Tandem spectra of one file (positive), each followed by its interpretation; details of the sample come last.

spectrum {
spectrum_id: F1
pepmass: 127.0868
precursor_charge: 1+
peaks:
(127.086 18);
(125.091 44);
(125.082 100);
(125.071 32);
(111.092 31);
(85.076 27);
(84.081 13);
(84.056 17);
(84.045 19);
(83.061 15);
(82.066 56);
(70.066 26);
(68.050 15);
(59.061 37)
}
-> Ion formula C6H11N2O+; adduct and structure open. Estimated probability 0.96. RT 331 s.
Peak formulas, by exact mass: 59.061 C2H7N2+ loss of C4H4O; 68.050 C4H6N+ loss of C2H5NO; 70.066 C4H8N+ loss of C2H3NO; 82.066 C5H8N+ loss of CH3NO; 83.061 C4H7N2+ loss of C2H4O; 84.045 C4H6NO+ loss of C2H5N; 84.081 C5H10N+ loss of HNCO; 85.076 C4H9N2+ loss of C2H2O; 127.086 C6H11N2O+ (precursor)

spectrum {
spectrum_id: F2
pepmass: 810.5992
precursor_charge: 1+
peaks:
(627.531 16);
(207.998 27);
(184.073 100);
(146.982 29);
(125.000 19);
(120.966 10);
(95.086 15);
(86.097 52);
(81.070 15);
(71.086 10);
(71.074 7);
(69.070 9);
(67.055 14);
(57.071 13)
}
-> Ion C46H85NO8P+, likely [M+H]+ of C46H84NO8P; structure open. Likely class: Glycerophospholipids. This scan alone may not settle the call. Estimated probability 0.84. RT 322 s.
Peak formulas, by exact mass: 57.071 C4H9+; 67.055 C5H7+; 69.070 C5H9+; 71.086 C5H11+; 81.070 C6H9+; 86.097 C5H12N+; 95.086 C7H11+; 125.000 C2H6O4P+; 184.073 C5H15NO4P+

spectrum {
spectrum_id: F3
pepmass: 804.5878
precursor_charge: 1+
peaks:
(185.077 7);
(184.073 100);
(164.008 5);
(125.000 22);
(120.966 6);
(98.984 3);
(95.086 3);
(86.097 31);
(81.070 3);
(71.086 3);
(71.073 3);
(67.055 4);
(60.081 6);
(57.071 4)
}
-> Ion formula probably C47H83NO7P+. Estimated probability 0.58. RT 330 s.
Peak formulas, by exact mass: 57.071 C4H9+; 60.081 C3H10N+; 86.097 C5H12N+; 125.000 C2H6O4P+; 184.073 C5H15NO4P+

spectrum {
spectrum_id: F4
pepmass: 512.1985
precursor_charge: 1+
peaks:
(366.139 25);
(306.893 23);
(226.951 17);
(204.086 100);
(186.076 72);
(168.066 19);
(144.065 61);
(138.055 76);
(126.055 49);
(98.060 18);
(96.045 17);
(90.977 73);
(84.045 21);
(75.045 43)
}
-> Tentatively globo-H, CC(=O)NC1C(O)OC(CO)C(O)C1OC1OC(CO)C(O)C(O)C1OC1OC(C)C(O)C(O)C1O or a related isomer (C20H35NO15, [M+H-H2O]+). Likely class: Organooxygen compounds. Estimated probability 0.51. RT 346 s.
Peak formulas, by exact mass: 75.045 C3H7O2+; 84.045 C4H6NO+; 96.045 C5H6NO+; 98.060 C5H8NO+; 126.055 C6H8NO2+; 138.055 C7H8NO2+; 144.065 C6H10NO3+; 168.066 C8H10NO3+; 186.076 C8H12NO4+; 204.086 C8H14NO5+; 366.139 C14H24NO10+
Candidates for C20H35NO15 [M+H-H2O]+, with the chance of each: 0.12 Glycan Le-X Trisaccharide, CC(=O)NC1C(O)OC(CO)C(OC2OC(CO)C(O)C(O)C2O)C1OC1OC(C)C(O)C(O)C1O; 0.06 globo-H, CC(=O)NC1C(O)OC(CO)C(O)C1OC1OC(CO)C(O)C(O)C1OC1OC(C)C(O)C(O)C1O; 0.03 Glycan Le-A Trisaccharide, CC(=O)NC1C(O)OC(CO)C(OC2OC(C)C(O)C(O)C2O)C1OC1OC(CO)C(O)C(O)C1O; 0.03 Glycan A-Trisaccharide, CC(=O)NC1C(OC2C(O)C(CO)OC(O)C2OC2OC(C)C(O)C(O)C2O)OC(CO)C(O)C1O; 0.76 none of these

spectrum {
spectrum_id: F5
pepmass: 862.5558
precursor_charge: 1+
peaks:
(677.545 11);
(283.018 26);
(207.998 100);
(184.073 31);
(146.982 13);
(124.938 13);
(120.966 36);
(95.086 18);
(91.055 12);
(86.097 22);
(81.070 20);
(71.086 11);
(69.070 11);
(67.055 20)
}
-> Fragments with one fitting formula: 95.086 C7H11+, 91.055 C7H7+, 86.097 C5H12N+, 81.070 C6H9+, 71.086 C5H11+, 69.070 C5H9+, 67.055 C5H7+. Formula: undetermined. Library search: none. RT 329 s.

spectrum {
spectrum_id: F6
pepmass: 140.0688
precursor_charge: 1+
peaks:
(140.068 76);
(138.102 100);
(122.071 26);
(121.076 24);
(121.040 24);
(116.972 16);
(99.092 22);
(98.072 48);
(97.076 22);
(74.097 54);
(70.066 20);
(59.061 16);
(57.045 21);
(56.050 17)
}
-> Fragments with one fitting formula: 98.072 C4H8N3+, 70.066 C4H8N+. Formula: undetermined. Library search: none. RT 332 s.

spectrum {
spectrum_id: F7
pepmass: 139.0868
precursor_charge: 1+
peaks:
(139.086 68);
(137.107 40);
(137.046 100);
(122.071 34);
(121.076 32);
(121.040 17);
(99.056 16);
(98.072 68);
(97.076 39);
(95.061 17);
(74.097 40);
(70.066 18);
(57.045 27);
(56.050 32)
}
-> Ion formula probably C7H11N2O+. RT 331 s.

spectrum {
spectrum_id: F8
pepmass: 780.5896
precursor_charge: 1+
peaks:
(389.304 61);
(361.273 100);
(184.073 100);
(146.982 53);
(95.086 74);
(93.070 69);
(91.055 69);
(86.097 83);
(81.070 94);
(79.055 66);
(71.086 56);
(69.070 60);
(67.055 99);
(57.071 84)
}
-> Fragments with one fitting formula: 95.086 C7H11+, 93.070 C7H9+, 91.055 C7H7+, 86.097 C5H12N+, 81.070 C6H9+, 79.055 C6H7+, 71.086 C5H11+, 69.070 C5H9+, 67.055 C5H7+. Formula: undetermined. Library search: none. RT 324 s.

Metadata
Mass spectrometer: Q Exactive Plus
Sample metadata: method: C8 reverse phase, positive mode ddMS2, Q Exactive Plus; run type: blank
Data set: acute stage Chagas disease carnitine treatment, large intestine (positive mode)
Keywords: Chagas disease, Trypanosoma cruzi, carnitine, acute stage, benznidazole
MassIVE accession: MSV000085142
